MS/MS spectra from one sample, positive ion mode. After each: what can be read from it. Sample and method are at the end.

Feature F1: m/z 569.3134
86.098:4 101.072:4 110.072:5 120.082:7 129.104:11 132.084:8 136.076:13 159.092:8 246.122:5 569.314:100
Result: Fragments with one fitting formula: 159.092 C10H11N2+, 120.082 C8H10N+, 110.072 C5H8N3+, 101.072 C4H9N2O+, 86.098 C5H12N+. Often a marker: 159.092 (tryptophan immonium), 120.082 (phenylalanine immonium), 110.072 (histidine immonium); isomers are possible. Formula: undetermined. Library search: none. Observed at 3.4 min.

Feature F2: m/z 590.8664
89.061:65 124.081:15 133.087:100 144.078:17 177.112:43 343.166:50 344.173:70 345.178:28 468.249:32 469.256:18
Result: Fragments with one fitting formula: 89.061 C4H9O2+. Often a marker: 89.061 (polyethylene glycol unit); isomers are possible. Formula: undetermined. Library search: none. Observed at 4.1 min.

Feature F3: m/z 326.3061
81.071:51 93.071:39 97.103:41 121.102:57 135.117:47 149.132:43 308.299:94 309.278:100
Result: The ion is C20H40NO2+. A better scan would help confirm this. Observed at 7.5 min.

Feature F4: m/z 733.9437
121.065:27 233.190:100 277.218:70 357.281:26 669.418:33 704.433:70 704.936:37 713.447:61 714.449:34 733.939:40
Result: Formula: undetermined. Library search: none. Observed at 8.9 min.

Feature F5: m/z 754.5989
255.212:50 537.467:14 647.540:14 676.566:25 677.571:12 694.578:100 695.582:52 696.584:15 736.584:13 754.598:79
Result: Losses from the precursor: C2H4O2 to 694.578. Formula: undetermined. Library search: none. Observed at 9.3 min.

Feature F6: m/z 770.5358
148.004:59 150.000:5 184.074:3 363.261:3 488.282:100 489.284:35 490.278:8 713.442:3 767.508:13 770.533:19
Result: Fragments: 488.282 C26H43NNaO4S+, 150.000 C5H5NNaOS+. [M+Na]+ of C44H77NO6S; probably CCCCCCCCC=CCCCCCCCC(=O)OC1CCC2(C)C(CCC3C2CCC2(C)C(C(C)CCC(=O)NCCS(=O)(=O)O)CCC32)C1 or a near isomer. Observed at 9.3 min.
Ranked candidates for C44H77NO6S [M+Na]+: 70% CCCCCCCCC=CCCCCCCCC(=O)OC1CCC2(C)C(CCC3C2CCC2(C)C(C(C)CCC(=O)NCCS(=O)(=O)O)CCC32)C1; 30% none of these

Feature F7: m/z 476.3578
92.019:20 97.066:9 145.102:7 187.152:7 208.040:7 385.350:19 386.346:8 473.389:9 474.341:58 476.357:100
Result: Fragments with one fitting formula: 145.102 C11H13+, 97.066 C6H9O+. Formula: undetermined. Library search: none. Observed at 10.0 min.

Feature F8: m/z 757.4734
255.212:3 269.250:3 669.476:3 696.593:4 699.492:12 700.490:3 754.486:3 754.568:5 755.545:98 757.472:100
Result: Ion formula probably C38H70NaO13+. Another ion of the same compound would help confirm this. Observed at 10.1 min.

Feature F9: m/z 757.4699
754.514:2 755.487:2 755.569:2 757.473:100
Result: Ion formula probably C38H70NaO13+. Another ion of the same compound would help confirm this. Observed at 11.1 min.

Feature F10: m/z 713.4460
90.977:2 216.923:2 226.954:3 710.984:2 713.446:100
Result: Ion formula probably C36H66NaO12+. Another ion of the same compound would help confirm this. Observed at 12.1 min.

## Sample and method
Organism or sample type: Homo sapiens
Acquired on: maXis
Preparation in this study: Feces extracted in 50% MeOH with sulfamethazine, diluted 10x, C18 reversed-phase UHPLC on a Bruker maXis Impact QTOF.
Extract: 50% methanol
Clinical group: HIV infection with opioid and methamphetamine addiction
Method: C18 RP-UHPLC, Bruker maXis Impact
Material: feces
Treatment: with buffer
Study: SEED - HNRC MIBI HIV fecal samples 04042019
Keywords: CMI, SEED, HIV, fecal, Human
Repository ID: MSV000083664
